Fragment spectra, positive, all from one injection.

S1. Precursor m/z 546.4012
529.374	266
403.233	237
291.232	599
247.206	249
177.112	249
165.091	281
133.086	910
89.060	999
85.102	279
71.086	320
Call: [M+NH4]+ of C29H52O8; a weak lead is CCCCCCCCCc1ccc(OCCOCCOCCOCCOCCOCCOCCO)cc1 or something close to it. Likely class: Benzene and substituted derivatives. Elutes at 7.3 min.
Ranked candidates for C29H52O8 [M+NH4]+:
  CCCCCCCCCc1ccc(OCCOCCOCCOCCOCCOCCOCCO)cc1: 0.22
  CCCCCCC(C)(C)c1ccc(OCCOCCOCCOCCOCCOCCOCCO)cc1: 0.18
  something else: 0.60
Annotated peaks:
  71.086 C5H11+
  85.102 C6H13+
  165.091 C10H13O2+
  247.206 C17H27O+
  291.232 C19H31O2+
  403.233 C20H35O8+
  529.374 C29H53O8+

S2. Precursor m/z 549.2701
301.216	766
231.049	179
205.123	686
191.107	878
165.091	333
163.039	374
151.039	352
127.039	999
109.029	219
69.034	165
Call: Tentative composition C29H41O10+. Elutes at 5.5 min.
Annotated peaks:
  69.034 C4H5O+
  109.029 C6H5O2+
  127.039 C6H7O3+
  151.039 C8H7O3+
  163.039 C9H7O3+
  165.091 C10H13O2+
  191.107 C12H15O2+
  205.123 C13H17O2+
  231.049 C9H11O7+
  301.216 C20H29O2+

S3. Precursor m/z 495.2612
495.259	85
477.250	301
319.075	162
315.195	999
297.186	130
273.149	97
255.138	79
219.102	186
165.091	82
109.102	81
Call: C26H39O9+; most likely C26H38O9 as [M+H]+. No structure assigned. Elutes at 4.8 min.
Annotated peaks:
  109.102 C8H13+
  165.091 C10H13O2+
  219.102 C13H15O3+
  255.138 C17H19O2+
  273.149 C17H21O3+
  297.186 C20H25O2+
  315.195 C20H27O3+
  477.250 C26H37O8+
  495.259 precursor

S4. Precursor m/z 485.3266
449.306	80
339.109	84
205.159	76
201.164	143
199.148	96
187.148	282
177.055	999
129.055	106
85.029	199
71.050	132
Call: Composition C30H45O5+; not identified further. A better scan would help confirm this. Elutes at 5.1 min.
Annotated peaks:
  71.050 C4H7O+
  85.029 C4H5O2+
  129.055 C6H9O3+
  177.055 C10H9O3+
  187.148 C14H19+
  199.148 C15H19+
  201.164 C15H21+
  205.159 C14H21O+
  449.306 C30H41O3+

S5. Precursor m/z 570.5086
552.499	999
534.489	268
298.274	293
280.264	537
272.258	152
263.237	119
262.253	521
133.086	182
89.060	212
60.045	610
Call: C34H68NO5+; most likely C34H67NO5 as [M+H]+. No structure assigned. Elutes at 7.6 min.
Annotated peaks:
  60.045 C2H6NO+
  262.253 C18H32N+
  263.237 C18H31O+
  272.258 C16H34NO2+
  280.264 C18H34NO+
  298.274 C18H36NO2+
  534.489 C34H64NO3+
  552.499 C34H66NO4+

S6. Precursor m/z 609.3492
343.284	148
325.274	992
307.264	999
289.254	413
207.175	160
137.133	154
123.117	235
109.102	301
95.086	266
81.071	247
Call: Formula candidates: C29H53O13+, score 0.63. The first would be C29H52O13 as [M+H]+. Under C29H53O13+: fragments: 343.284 C20H39O4+, 325.274 C20H37O3+, 307.264 C20H35O2+, 289.254 C20H33O+, 207.175 C14H23O+, 137.133 C10H17+, 123.117 C9H15+, 109.102 C8H13+, 95.086 C7H11+, 81.071 C6H9+. Elutes at 5.7 min.

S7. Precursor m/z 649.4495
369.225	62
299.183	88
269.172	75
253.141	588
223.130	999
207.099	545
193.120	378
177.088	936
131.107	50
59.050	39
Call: Tentative composition C32H66NaO11+. This ion alone may not settle the call. Elutes at 7.5 min.
Annotated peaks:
  131.107 C7H15O2+
  269.172 C13H26NaO4+
  299.183 C14H28NaO5+

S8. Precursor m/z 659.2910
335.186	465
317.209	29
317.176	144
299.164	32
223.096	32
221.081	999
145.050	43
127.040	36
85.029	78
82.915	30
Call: Tentative composition C31H47O15+. Elutes at 5.0 min.
Annotated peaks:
  85.029 C4H5O2+
  145.050 C6H9O4+
  221.081 C12H13O4+
  317.176 C19H25O4+
  335.186 C19H27O5+

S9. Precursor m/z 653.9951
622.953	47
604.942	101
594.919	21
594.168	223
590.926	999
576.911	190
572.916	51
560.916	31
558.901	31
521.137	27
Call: Likely inorganic or metal-containing ion. Elutes at 7.7 min.

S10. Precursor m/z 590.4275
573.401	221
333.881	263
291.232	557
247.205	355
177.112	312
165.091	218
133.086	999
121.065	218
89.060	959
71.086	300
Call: [M+NH4]+ of C31H56O9; a weak lead is CCCCCCCCCc1ccc(OCCOCCOCCOCCOCCOCCOCCOCCO)cc1 or something close to it. Likely class: Phenol ethers. Elutes at 6.9 min.
Ranked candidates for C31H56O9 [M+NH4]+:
  CCCCCCCCCc1ccc(OCCOCCOCCOCCOCCOCCOCCOCCO)cc1: 0.30
  CCCCCCC(C)(C)c1ccc(OCCOCCOCCOCCOCCOCCOCCOCCO)cc1: 0.20
  something else: 0.50
Annotated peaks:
  71.086 C5H11+
  121.065 C8H9O+
  165.091 C10H13O2+
  247.205 C17H27O+
  291.232 C19H31O2+
  573.401 C31H57O9+

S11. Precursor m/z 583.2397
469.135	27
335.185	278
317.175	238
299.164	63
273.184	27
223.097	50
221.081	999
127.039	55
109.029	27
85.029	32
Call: Formula candidates: C28H39O13+, score 0.80. The first would be C28H38O13 as [M+H]+. Under C28H39O13+: main product ions: 335.185 C19H27O5+, 317.175 C19H25O4+, 299.164 C19H23O3+, 223.097 C12H15O4+, 221.081 C12H13O4+, 127.039 C6H7O3+. Elutes at 5.7 min.

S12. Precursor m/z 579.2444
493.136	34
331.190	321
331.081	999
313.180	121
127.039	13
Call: C29H39O12+; most likely C29H38O12 as [M+H]+. No structure assigned. Likely class: Prenol lipids. A better scan would help confirm this. Elutes at 5.2 min.
Annotated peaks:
  313.180 C20H25O3+
  331.081 C17H15O7+
  331.190 C20H27O4+

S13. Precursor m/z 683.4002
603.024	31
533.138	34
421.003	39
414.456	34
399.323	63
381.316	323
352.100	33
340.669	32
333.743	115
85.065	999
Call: [M+H]+ of C36H58O12; a weak lead is CC1(C)CCC2(C(=O)OC3OC(CO)C(O)C(O)C3O)CCC3(C)C(=CCC4C5(C)CC(O)C(O)C(CO)(CO)C5CCC43C)C2C1O or something close to it. A better scan would help confirm this. Elutes at 5.9 min.
Ranked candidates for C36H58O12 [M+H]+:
  3-O-beta-D-Glucopyranosylplatycodigenin, CC1(C)CCC2(C(=O)O)C(O)CC3(C)C(=CCC4C5(C)CC(O)C(OC6OC(CO)C(O)C(O)C6O)C(CO)(CO)C5CCC43C)C2C1: 0.14
  CC1(C)CCC2(C(=O)OC3OC(CO)C(O)C(O)C3O)CCC3(C)C(=CCC4C5(C)CC(O)C(O)C(CO)(CO)C5CCC43C)C2C1O: 0.04
  something else: 0.82
Annotated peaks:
  85.065 C5H9O+
  381.316 C27H41O+

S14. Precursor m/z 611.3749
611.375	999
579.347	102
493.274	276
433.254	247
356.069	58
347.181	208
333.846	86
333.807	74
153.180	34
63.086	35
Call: Formula candidates: C40H51O5+, score 0.10. Elutes at 7.3 min.

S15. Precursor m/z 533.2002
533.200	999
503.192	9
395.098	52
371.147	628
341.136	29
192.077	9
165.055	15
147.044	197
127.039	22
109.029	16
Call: Tentative composition C25H34NaO11+. Elutes at 5.1 min.
Annotated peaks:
  147.044 C9H7O2+
  341.136 C18H22NaO5+
  371.147 C19H24NaO6+
  395.098 C18H19O10+
  533.200 precursor

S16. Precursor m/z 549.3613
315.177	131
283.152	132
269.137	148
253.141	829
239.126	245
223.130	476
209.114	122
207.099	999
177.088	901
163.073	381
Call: Formula candidates: C26H54NaO10+, score 0.10. Elutes at 7.5 min.

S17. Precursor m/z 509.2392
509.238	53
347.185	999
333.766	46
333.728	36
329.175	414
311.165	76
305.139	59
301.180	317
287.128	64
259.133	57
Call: Tentative composition C26H37O10+. Elutes at 5.9 min.
Annotated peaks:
  259.133 C16H19O3+
  287.128 C17H19O4+
  301.180 C19H25O3+
  305.139 C17H21O5+
  311.165 C20H23O3+
  329.175 C20H25O4+
  347.185 C20H27O5+
  509.238 precursor

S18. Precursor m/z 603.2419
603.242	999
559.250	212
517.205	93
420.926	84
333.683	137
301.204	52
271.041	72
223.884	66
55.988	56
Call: Tentative composition C29H40NaO12+. Elutes at 5.9 min.
Annotated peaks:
  271.041 C9H12NaO8+
  559.250 C28H40NaO10+
  603.242 precursor

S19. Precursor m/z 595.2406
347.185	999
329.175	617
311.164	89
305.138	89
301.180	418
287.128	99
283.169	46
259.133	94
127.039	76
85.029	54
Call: C29H39O13+; most likely C29H38O13 as [M+H]+. No structure assigned. Likely class: Prenol lipids. Elutes at 6.2 min.
Annotated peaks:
  85.029 C4H5O2+
  127.039 C6H7O3+
  259.133 C16H19O3+
  283.169 C19H23O2+
  287.128 C17H19O4+
  301.180 C19H25O3+
  305.138 C17H21O5+
  311.164 C20H23O3+
  329.175 C20H25O4+
  347.185 C20H27O5+

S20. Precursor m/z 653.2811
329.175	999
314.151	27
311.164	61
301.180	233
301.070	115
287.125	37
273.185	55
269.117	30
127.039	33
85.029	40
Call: Tentative composition C32H45O14+. Elutes at 4.9 min.
Annotated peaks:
  85.029 C4H5O2+
  273.185 C18H25O2+
  301.070 C16H13O6+
  301.180 C19H25O3+
  311.164 C20H23O3+
  329.175 C20H25O4+

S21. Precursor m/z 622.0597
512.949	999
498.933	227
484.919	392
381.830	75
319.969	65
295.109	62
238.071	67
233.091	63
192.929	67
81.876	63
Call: Likely inorganic or metal-containing ion. Elutes at 7.5 min.

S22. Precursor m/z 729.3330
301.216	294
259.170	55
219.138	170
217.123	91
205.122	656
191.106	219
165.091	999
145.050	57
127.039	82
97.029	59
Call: Formula candidates: C35H53O16+, score 0.84. The first would be C35H52O16 as [M+H]+. Under C35H53O16+: main product ions: 301.216 C20H29O2+, 259.170 C17H23O2+, 219.138 C14H19O2+, 217.123 C14H17O2+, 205.122 C13H17O2+, 191.106 C12H15O2+, 165.091 C10H13O2+, 145.050 C6H9O4+, 127.039 C6H7O3+, 97.029 C5H5O2+. Elutes at 5.0 min.

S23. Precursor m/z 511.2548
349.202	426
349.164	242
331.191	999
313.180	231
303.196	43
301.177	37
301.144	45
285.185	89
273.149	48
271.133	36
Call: C26H39O10+; most likely C26H38O10 as [M+H]+. No structure assigned. Elutes at 4.8 min.
Annotated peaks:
  273.149 C17H21O3+
  285.185 C19H25O2+
  301.144 C18H21O4+
  303.196 C19H27O3+
  313.180 C20H25O3+
  331.191 C20H27O4+
  349.164 C19H25O6+
  349.202 C20H29O5+

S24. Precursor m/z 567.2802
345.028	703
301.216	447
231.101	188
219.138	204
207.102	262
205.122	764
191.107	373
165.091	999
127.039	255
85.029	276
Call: C29H43O11+; most likely C29H42O11 as [M+H]+. No structure assigned. Likely class: Prenol lipids. Elutes at 5.0 min.
Annotated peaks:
  85.029 C4H5O2+
  127.039 C6H7O3+
  165.091 C10H13O2+
  191.107 C12H15O2+
  205.122 C13H17O2+
  207.102 C12H15O3+
  219.138 C14H19O2+
  231.101 C14H15O3+
  301.216 C20H29O2+

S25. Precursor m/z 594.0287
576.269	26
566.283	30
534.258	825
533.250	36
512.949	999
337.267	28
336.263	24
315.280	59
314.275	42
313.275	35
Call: Likely inorganic or metal-containing ion. Elutes at 7.6 min.

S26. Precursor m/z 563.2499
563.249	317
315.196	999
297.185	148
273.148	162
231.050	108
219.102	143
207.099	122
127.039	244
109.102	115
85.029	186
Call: C29H39O11+; most likely C29H38O11 as [M+H]+. No structure assigned. Likely class: Prenol lipids. Elutes at 5.9 min.
Annotated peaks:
  85.029 C4H5O2+
  109.102 C8H13+
  127.039 C6H7O3+
  219.102 C13H15O3+
  231.050 C9H11O7+
  273.148 C17H21O3+
  297.185 C20H25O2+
  315.196 C20H27O3+
  563.249 precursor

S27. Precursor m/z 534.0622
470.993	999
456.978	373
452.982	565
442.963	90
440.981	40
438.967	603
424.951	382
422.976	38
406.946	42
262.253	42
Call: Likely inorganic or metal-containing ion. Elutes at 7.4 min.

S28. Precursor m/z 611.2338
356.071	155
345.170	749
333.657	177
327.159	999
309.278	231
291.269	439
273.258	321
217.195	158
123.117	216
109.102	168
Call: Tentative composition C29H39O14+. Elutes at 5.6 min.
Annotated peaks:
  109.102 C8H13+
  123.117 C9H15+
  217.195 C16H25+
  273.258 C20H33+
  327.159 C20H23O4+
  345.170 C20H25O5+

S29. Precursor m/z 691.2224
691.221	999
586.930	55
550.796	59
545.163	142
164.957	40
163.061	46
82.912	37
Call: Tentative composition C31H40NaO16+. A better scan would help confirm this. Elutes at 4.6 min.

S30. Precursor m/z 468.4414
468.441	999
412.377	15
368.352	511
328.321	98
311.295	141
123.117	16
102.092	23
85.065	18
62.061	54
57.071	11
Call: Likely CCCCCCCCCCCCCCCCCC(=O)OCCN1C(C)(C)CC(O)CC1(C)C or a close isomer (C29H57NO3, [M+H]+). Elutes at 7.6 min.
Ranked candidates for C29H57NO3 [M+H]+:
  CCCCCCCCCCCCCCCCCC(=O)OCCN1C(C)(C)CC(O)CC1(C)C: 0.71
  something else: 0.29
Annotated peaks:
  62.061 C2H8NO+
  102.092 C5H12NO+
  311.295 C20H39O2+
  328.321 C20H42NO2+
  368.352 C23H46NO2+
  468.441 precursor

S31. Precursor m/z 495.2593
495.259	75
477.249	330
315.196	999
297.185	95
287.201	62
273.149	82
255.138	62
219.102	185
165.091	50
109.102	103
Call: C26H39O9+; most likely C26H38O9 as [M+H]+. No structure assigned. Elutes at 5.6 min.
Annotated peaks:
  109.102 C8H13+
  165.091 C10H13O2+
  219.102 C13H15O3+
  255.138 C17H19O2+
  273.149 C17H21O3+
  287.201 C19H27O2+
  297.185 C20H25O2+
  315.196 C20H27O3+
  477.249 C26H37O8+
  495.259 precursor

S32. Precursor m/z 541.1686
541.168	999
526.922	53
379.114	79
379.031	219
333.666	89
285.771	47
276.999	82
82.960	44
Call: [M+Na]+ of C26H30O11; a weak lead is Phellamurin, CC(C)=CCc1c(OC2OC(CO)C(O)C(O)C2O)cc(O)c2c1OC(c1ccc(O)cc1)C(O)C2=O or something close to it. Elutes at 4.9 min.
Ranked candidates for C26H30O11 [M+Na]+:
  Phellamurin, CC(C)=CCc1c(OC2OC(CO)C(O)C(O)C2O)cc(O)c2c1OC(c1ccc(O)cc1)C(O)C2=O: 0.52
  something else: 0.48
Annotated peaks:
  379.031 C16H11O11+
  379.114 C20H20NaO6+
  541.168 precursor

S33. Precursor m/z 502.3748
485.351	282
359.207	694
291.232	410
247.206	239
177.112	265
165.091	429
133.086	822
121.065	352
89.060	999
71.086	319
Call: [M+NH4]+ of C27H48O7; a weak lead is CCCCCCCCCc1ccc(OCCOCCOCCOCCOCCOCCO)cc1 or something close to it. Elutes at 7.2 min.
Ranked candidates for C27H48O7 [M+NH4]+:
  CCCCCCC(C)(C)c1ccc(OCCOCCOCCOCCOCCOCCO)cc1: 0.21
  CCCCCCCCCc1ccc(OCCOCCOCCOCCOCCOCCO)cc1: 0.14
  something else: 0.65
Annotated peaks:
  71.086 C5H11+
  121.065 C8H9O+
  165.091 C10H13O2+
  247.206 C17H27O+
  359.207 C18H31O7+

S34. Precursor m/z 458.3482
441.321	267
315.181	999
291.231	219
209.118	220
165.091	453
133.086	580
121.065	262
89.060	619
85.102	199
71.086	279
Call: [M+NH4]+ of C25H44O6; a weak lead is CCCCCCCCCc1ccc(OCCOCCOCCOCCOCCO)cc1 or something close to it. Likely class: Benzene and substituted derivatives. Elutes at 7.4 min.
Ranked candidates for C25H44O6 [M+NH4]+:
  CCCCCCC(C)(C)c1ccc(OCCOCCOCCOCCOCCO)cc1: 0.28
  CCCCCCCCCc1ccc(OCCOCCOCCOCCOCCO)cc1: 0.14
  something else: 0.58
Annotated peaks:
  71.086 C5H11+
  85.102 C6H13+
  121.065 C8H9O+
  165.091 C10H13O2+
  209.118 C12H17O3+
  315.181 C16H27O6+
  441.321 C25H45O6+

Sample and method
Species: Harpagophytum procumbens
Mass spectrometer: Orbitrap Fusion
Setting: botanical garden, adult live plants
Material: leaf
Dataset: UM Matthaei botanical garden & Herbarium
